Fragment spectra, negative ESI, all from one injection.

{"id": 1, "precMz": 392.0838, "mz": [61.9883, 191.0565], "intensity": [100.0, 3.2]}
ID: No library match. No formula scored well. Energy setting: 27.5.

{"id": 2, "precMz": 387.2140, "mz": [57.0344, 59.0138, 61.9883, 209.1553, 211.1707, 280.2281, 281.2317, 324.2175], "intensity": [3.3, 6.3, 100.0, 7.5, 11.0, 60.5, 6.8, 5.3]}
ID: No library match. Tentative formulas, best first: C18H31N2O7- (80% of fragment height). Low-mass fragments fit 59.0138 C2H3O2-. Energy setting: 27.5.

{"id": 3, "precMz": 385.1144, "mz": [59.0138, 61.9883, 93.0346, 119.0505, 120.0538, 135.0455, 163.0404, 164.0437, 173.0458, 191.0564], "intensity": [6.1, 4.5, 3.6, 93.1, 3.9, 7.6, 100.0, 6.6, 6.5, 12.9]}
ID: Tentatively O=C(O)C=Cc1ccccc1OC1OC(CO)C(O)C(O)C1O or a related isomer (C15H18O8, [M+CH3COO]-). Likely class: Organooxygen compounds. Confidence 0.63. Energy setting: 27.5.
Structure candidates for C15H18O8 [M+CH3COO]-, most likely first: O=C(O)C=Cc1ccccc1OC1OC(CO)C(O)C(O)C1O, p=0.63; O=C(O)C=Cc1ccc(OC2OC(CO)C(O)C(O)C2O)cc1, p=0.19; not listed, p=0.18
Peak formulas, by exact mass: 59.0138 = C2H3O2-; 119.0505 = C8H7O-; 135.0455 = C8H7O2-; 163.0404 = C9H7O3-; 173.0458 = C7H9O5-; 191.0564 = C7H11O6-

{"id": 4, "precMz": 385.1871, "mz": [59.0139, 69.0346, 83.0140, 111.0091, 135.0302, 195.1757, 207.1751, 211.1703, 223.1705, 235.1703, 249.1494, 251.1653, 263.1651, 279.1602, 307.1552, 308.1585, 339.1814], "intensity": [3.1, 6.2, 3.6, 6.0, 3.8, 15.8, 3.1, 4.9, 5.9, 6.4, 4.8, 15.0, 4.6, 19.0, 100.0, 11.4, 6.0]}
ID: Ion formula probably C19H29O8-. Confidence 0.82. Energy setting: 27.5.
Peak formulas, by exact mass: 69.0346 = C4H5O-; 111.0091 = C5H3O3-; 195.1757 = C13H23O-; 211.1703 = C13H23O2-; 223.1705 = C14H23O2-; 235.1703 = C15H23O2-; 249.1494 = C15H21O3-; 251.1653 = C15H23O3-; 263.1651 = C16H23O3-; 279.1602 = C16H23O4-; 307.1552 = C17H23O5- (C2H6O3 lost); 339.1814 = C18H27O6- (CH2O2 lost)

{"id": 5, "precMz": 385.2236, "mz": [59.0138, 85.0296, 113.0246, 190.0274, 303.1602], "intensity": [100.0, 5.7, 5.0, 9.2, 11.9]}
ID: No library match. Tentative formulas, best first: C21H29N4O3- (79% of fragment height); C20H33O7- (84% of fragment height). The first would be C21H30N4O3 as [M-H]-. If C21H29N4O3-: main product ions: 113.0246 C5H5O3-, 85.0296 C4H5O2-, 59.0138 C2H3O2-. Energy setting: 27.5.

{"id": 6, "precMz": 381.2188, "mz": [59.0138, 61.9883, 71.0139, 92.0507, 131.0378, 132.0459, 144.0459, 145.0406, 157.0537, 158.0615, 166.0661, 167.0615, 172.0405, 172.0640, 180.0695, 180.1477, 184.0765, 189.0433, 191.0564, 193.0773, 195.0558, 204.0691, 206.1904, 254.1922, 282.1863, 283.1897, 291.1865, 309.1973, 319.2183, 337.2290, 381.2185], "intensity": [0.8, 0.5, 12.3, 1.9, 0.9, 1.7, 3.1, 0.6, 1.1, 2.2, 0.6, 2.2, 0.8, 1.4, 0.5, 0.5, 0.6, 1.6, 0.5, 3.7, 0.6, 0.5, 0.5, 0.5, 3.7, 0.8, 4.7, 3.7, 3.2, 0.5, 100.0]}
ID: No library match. Tentative formulas, best first: C23H29N2O3- (97% of fragment height). Low-mass fragments fit 92.0507 C6H6N-, 71.0139 C3H3O2-, 59.0138 C2H3O2-. Energy setting: 27.5.

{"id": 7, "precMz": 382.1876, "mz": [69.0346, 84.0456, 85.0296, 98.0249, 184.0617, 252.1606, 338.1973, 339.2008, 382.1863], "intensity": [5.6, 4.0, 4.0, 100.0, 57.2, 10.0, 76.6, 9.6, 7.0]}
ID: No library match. Tentative formulas, best first: C19H28NO7- (88% of fragment height). The first would be C19H29NO7 as [M-H]-. If C19H28NO7-: assigned ions: 338.1973 C18H28NO5-, 252.1606 C14H22NO3-, 184.0617 C8H10NO4-, 98.0249 C4H4NO2-, 85.0296 C4H5O2-, 84.0456 C4H6NO-, 69.0346 C4H5O-. Energy setting: 27.5.

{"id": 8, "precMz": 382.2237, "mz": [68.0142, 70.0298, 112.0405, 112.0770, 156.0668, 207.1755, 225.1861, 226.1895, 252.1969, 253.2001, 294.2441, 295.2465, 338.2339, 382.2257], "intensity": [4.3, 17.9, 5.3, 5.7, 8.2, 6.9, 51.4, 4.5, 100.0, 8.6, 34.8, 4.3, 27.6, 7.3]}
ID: Ion formula probably C20H32NO6-. Confidence 0.61. Energy setting: 27.5.
Peak formulas, by exact mass: 68.0142 = C3H2NO-; 70.0298 = C3H4NO-; 112.0405 = C5H6NO2-; 112.0770 = C6H10NO-; 156.0668 = C7H10NO3-; 207.1755 = C14H23O-; 225.1861 = C14H25O2-; 252.1969 = C15H26NO2-; 294.2441 = C18H32NO2- (C2O4 lost); 338.2339 = C19H32NO4- (CO2 lost); 382.2257 = C20H32NO6- (precursor)

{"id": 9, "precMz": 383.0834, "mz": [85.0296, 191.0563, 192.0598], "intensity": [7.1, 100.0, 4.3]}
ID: Ion formula probably C13H19O13-. Confidence 0.65. Energy setting: 27.5.
Peak formulas, by exact mass: 85.0296 = C4H5O2-; 191.0563 = C7H11O6-

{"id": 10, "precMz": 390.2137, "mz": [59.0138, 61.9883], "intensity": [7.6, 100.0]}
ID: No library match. Tentative formulas, best first: C18H32NO8- (84% of fragment height). Low-mass fragments fit 59.0138 C2H3O2-. Energy setting: 27.5.

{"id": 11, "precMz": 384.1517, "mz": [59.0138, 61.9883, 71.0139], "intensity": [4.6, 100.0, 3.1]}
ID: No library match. Tentative formulas, best first: C14H26NO11- (100% of fragment height); C15H30NO6S2- (100% of fragment height). Energy setting: 27.5.

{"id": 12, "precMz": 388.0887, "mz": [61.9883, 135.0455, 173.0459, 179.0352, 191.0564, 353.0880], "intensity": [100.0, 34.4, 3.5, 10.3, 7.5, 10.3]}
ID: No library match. Tentative formulas, best first: C15H18NO11- (90% of fragment height); C16H22NO6S2- (90% of fragment height). If C15H18NO11-: fragment formulas: 191.0564 C7H11O6-, 179.0352 C9H7O4-, 135.0455 C8H7O2-. Energy setting: 27.5.

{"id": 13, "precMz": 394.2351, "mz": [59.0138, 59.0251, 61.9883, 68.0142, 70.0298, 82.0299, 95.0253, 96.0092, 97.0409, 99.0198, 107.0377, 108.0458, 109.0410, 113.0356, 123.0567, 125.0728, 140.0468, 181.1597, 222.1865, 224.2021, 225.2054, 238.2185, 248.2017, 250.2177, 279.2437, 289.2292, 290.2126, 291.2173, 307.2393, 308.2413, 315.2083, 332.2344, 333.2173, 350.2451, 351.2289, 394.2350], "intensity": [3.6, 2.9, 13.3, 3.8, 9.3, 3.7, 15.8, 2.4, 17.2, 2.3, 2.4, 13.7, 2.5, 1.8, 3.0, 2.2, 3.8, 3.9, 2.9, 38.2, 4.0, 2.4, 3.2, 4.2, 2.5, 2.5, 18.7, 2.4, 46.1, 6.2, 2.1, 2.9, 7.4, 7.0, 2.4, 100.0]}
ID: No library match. Tentative formulas, best first: C20H32N3O5- (88% of fragment height). Losses from the precursor: CO2 to 350.2451. Low-mass fragments fit 140.0468 C5H6N3O2-, 123.0567 C6H7N2O-, 109.0410 C5H5N2O-, 108.0458 C6H6NO-, 97.0409 C4H5N2O-, 96.0092 C4H2NO2-, 95.0253 C4H3N2O-, 82.0299 C4H4NO-, 70.0298 C3H4NO-, 68.0142 C3H2NO-, 59.0138 C2H3O2-. Energy setting: 27.5.

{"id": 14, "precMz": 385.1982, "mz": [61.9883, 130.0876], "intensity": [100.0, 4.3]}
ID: Ion formula probably C18H29N2O7-. Confidence 0.53. Energy setting: 27.5.
Peak formulas, by exact mass: 130.0876 = C6H12NO2-

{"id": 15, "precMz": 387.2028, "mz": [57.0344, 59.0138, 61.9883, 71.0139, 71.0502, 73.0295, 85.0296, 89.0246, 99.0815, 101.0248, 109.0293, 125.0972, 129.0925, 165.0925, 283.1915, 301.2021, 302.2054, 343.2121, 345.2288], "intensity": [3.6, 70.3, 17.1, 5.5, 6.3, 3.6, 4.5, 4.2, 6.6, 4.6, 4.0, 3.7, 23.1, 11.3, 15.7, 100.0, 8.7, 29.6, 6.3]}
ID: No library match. Tentative formulas, best first: C19H31O8- (86% of fragment height); C20H27N4O4- (84% of fragment height). If C19H31O8-: main product ions: 343.2121 C18H31O6-, 301.2021 C16H29O5-, 283.1915 C16H27O4-, 165.0925 C10H13O2-, 129.0925 C7H13O2-, 109.0293 C6H5O2-, 101.0248 C4H5O3-, 99.0815 C6H11O-, 89.0246 C3H5O3-, 85.0296 C4H5O2-, 71.0502 C4H7O-, 71.0139 C3H3O2-, 59.0138 C2H3O2-. Energy setting: 27.5.

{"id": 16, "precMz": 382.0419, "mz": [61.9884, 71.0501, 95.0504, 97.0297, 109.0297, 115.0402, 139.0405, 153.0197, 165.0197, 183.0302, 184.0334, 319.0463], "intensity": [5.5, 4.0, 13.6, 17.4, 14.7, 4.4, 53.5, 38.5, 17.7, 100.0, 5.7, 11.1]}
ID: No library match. No formula scored well. Low-mass fragments fit 139.0405 C7H7O3-, 109.0297 C6H5O2-, 97.0297 C5H5O2-, 95.0504 C6H7O-. Energy setting: 27.5.

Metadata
Organism listed for the study: Houttuynia cordata
Acquired on: Q Exactive
Study: Reference metabolome of Houttuynia cordata, several tissues, redundant spectra removed
